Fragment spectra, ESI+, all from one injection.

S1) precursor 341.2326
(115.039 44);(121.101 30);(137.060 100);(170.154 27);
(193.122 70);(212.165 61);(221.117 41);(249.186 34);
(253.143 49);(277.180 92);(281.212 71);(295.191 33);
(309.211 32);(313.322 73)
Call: Ion C19H33O5+, likely [M+H]+ of C19H32O5; structure open. Eluted at 10.5 min.
Peaks: m/z 115.039 C5H7O3+ | m/z 121.101 C9H13+ | m/z 137.060 C8H9O2+ | m/z 193.122 C12H17O2+ | m/z 249.186 C16H25O2+ loss of C3H8O3 | m/z 253.143 C14H21O4+ loss of C5H12O | m/z 277.180 C17H25O3+ loss of C2H8O2 | m/z 295.191 C17H27O4+ loss of C2H6O

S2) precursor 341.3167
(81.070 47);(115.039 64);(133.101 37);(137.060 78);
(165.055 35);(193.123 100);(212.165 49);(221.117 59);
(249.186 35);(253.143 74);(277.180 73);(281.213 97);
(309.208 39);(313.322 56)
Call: The ion is C20H41N2O2+. A better scan would help confirm this. Eluted at 10.5 min.

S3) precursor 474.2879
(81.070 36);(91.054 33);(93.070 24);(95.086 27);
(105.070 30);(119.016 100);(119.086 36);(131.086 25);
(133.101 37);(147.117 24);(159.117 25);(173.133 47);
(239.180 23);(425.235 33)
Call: Ion C24H44NO6S+, likely [M+NH4]+ of C24H40O6S; structure open. Eluted at 10.6 min.
Peaks: m/z 81.070 C6H9+ | m/z 91.054 C7H7+ | m/z 93.070 C7H9+ | m/z 95.086 C7H11+ | m/z 105.070 C8H9+ | m/z 119.016 C4H7O2S+ | m/z 119.086 C9H11+ | m/z 131.086 C10H11+ | m/z 133.101 C10H13+ | m/z 147.117 C11H15+ | m/z 159.117 C12H15+ | m/z 173.133 C13H17+ | m/z 239.180 C18H23+

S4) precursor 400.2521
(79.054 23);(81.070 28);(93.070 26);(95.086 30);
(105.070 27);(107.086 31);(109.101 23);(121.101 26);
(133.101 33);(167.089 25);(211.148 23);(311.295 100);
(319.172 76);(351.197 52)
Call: Fragments with one fitting formula: 133.101 C10H13+, 121.101 C9H13+, 109.101 C8H13+, 107.086 C8H11+, 105.070 C8H9+, 95.086 C7H11+, 93.070 C7H9+, 81.070 C6H9+, 79.054 C6H7+. Formula: undetermined. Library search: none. Eluted at 10.6 min.

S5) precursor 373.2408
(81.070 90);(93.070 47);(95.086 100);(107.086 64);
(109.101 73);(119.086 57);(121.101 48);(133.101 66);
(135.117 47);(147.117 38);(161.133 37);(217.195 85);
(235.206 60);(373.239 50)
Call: Fragments with one fitting formula: 161.133 C12H17+, 135.117 C10H15+, 133.101 C10H13+, 121.101 C9H13+, 119.086 C9H11+, 109.101 C8H13+, 107.086 C8H11+, 95.086 C7H11+, 93.070 C7H9+, 81.070 C6H9+. Candidate ion formulas, none certain: C20H37O4S+ (92% of fragment height). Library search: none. Eluted at 10.6 min.

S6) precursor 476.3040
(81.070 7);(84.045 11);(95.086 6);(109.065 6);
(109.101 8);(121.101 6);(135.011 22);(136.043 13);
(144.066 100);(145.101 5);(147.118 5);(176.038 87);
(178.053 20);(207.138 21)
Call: Candidate ion formulas, none certain: C24H46NO6S+ (97% of fragment height). Under C24H46NO6S+: fragments: 207.138 C13H19O2+, 178.053 C6H12NO3S+, 176.038 C6H10NO3S+, 147.118 C11H15+, 145.101 C11H13+, 144.066 C6H10NO3+, 136.043 C4H10NO2S+, 135.011 C4H7O3S+, 121.101 C9H13+, 109.101 C8H13+, 109.065 C7H9O+, 95.086 C7H11+, 84.045 C4H6NO+, 81.070 C6H9+. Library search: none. Eluted at 10.7 min.

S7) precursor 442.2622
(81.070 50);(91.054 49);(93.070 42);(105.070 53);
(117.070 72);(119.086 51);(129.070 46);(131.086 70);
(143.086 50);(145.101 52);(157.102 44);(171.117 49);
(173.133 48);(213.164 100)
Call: Ion C23H40NO5S+, likely [M+NH4]+ of C23H36O5S; structure open. Eluted at 10.7 min.
Peaks: m/z 81.070 C6H9+ | m/z 91.054 C7H7+ | m/z 93.070 C7H9+ | m/z 105.070 C8H9+ | m/z 117.070 C9H9+ | m/z 119.086 C9H11+ | m/z 129.070 C10H9+ | m/z 131.086 C10H11+ | m/z 143.086 C11H11+ | m/z 145.101 C11H13+ | m/z 157.102 C12H13+ | m/z 171.117 C13H15+ | m/z 173.133 C13H17+ | m/z 213.164 C16H21+

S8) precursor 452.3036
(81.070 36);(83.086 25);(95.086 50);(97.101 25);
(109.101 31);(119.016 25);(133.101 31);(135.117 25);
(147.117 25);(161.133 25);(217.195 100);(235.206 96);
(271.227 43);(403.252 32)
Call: Ion C22H46NO6S+, likely [M+NH4]+ of C22H42O6S; structure open. Eluted at 10.8 min.
Peaks: m/z 81.070 C6H9+ | m/z 83.086 C6H11+ | m/z 95.086 C7H11+ | m/z 97.101 C7H13+ | m/z 109.101 C8H13+ | m/z 119.016 C4H7O2S+ | m/z 133.101 C10H13+ | m/z 135.117 C10H15+ | m/z 147.117 C11H15+ | m/z 161.133 C12H17+ | m/z 217.195 C16H25+ | m/z 235.206 C16H27O+ | m/z 271.227 C16H31O3+ | m/z 403.252 C21H39O5S+ loss of CH7NO

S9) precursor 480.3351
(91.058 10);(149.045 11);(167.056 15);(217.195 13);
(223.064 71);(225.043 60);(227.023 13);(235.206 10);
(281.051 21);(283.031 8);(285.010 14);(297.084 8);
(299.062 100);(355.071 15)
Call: Fragments with one fitting formula: 149.045 C5H9O5+. Formula: undetermined. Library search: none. Eluted at 10.8 min.

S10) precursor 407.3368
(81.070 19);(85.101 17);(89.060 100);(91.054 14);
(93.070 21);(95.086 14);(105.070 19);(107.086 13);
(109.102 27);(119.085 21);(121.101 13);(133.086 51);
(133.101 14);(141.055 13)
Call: [M+H]+ of C22H46O6; a weak lead is Laureth-5, CCCCCCCCCCCCOCCOCCOCCOCCOCCO or something close to it. Likely class: Organooxygen compounds. Eluted at 10.8 min.
Ranked candidates for C22H46O6 [M+H]+: Laureth-5, CCCCCCCCCCCCOCCOCCOCCOCCOCCO (29%) | something else (71%)
Peaks: m/z 81.070 C6H9+ | m/z 85.101 C6H13+ | m/z 91.054 C7H7+ | m/z 93.070 C7H9+ | m/z 95.086 C7H11+ | m/z 105.070 C8H9+ | m/z 107.086 C8H11+ | m/z 109.102 C8H13+ | m/z 119.085 C9H11+ | m/z 121.101 C9H13+ | m/z 133.101 C10H13+ | m/z 141.055 C7H9O3+

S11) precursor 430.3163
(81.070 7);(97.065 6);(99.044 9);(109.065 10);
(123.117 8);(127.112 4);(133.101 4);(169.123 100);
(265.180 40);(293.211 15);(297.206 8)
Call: Tentative composition C23H44NO6+. This ion alone may not settle the call. Eluted at 10.8 min.
Peaks: m/z 81.070 C6H9+ | m/z 97.065 C6H9O+ | m/z 99.044 C5H7O2+ | m/z 109.065 C7H9O+ | m/z 123.117 C9H15+ | m/z 127.112 C8H15O+ | m/z 133.101 C10H13+ | m/z 169.123 C10H17O2+ | m/z 297.206 C17H29O4+

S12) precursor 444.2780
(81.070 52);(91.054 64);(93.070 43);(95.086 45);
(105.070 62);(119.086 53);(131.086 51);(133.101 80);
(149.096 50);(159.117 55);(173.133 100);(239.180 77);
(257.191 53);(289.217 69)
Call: Tentative composition C23H42NO5S+. Eluted at 10.8 min.
Peaks: m/z 81.070 C6H9+ | m/z 91.054 C7H7+ | m/z 93.070 C7H9+ | m/z 95.086 C7H11+ | m/z 105.070 C8H9+ | m/z 119.086 C9H11+ | m/z 131.086 C10H11+ | m/z 133.101 C10H13+ | m/z 149.096 C10H13O+ | m/z 159.117 C12H15+ | m/z 173.133 C13H17+ | m/z 239.180 C18H23+ | m/z 289.217 C19H29O2+

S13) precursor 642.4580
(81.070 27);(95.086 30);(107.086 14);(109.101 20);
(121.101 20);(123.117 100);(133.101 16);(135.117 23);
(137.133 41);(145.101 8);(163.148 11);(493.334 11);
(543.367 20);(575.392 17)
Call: Tentative composition C35H64NO9+. Eluted at 10.8 min.
Peaks: m/z 81.070 C6H9+ | m/z 95.086 C7H11+ | m/z 107.086 C8H11+ | m/z 109.101 C8H13+ | m/z 121.101 C9H13+ | m/z 123.117 C9H15+ | m/z 133.101 C10H13+ | m/z 135.117 C10H15+ | m/z 137.133 C10H17+ | m/z 145.101 C11H13+ | m/z 163.148 C12H19+ | m/z 543.367 C33H51O6+ loss of C2H13NO3

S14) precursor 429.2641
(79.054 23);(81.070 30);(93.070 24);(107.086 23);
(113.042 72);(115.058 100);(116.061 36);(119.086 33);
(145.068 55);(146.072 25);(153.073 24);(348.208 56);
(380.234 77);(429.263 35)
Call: Tentative composition C26H37O5+. A better scan would help confirm this. Eluted at 10.8 min.
Peaks: m/z 79.054 C6H7+ | m/z 81.070 C6H9+ | m/z 93.070 C7H9+ | m/z 107.086 C8H11+ | m/z 119.086 C9H11+ | m/z 348.208 C24H28O2+• | m/z 380.234 C25H32O3+• | m/z 429.263 precursor

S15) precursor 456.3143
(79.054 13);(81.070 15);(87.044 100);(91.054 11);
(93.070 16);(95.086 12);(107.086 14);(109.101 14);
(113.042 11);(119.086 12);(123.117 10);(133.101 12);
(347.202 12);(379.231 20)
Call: Candidate ion formulas, none certain: C25H46NO4S+ (92% of fragment height). Top candidate: [M+H]+ of C25H45NO4S. Under C25H46NO4S+: assigned ions: 379.231 C22H35O3S+, 133.101 C10H13+, 123.117 C9H15+, 119.086 C9H11+, 113.042 C6H9S+, 109.101 C8H13+, 107.086 C8H11+, 95.086 C7H11+, 93.070 C7H9+, 91.054 C7H7+, 87.044 C4H7O2+, 81.070 C6H9+, 79.054 C6H7+. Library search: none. Eluted at 10.9 min.

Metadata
Source given for the study: Ocean Environmental Samples
MS platform: Q Exactive
Study design: Ocean environmental samples from a CCE P2107 cruise were analysed by LC-MS on a Q Exactive, with domoic acid and related toxin standards.
Setting: ocean, CCE P2107 cruise
Method: Q Exactive
Dataset: 220420 CCEP2107JA EnvMetabOrbi
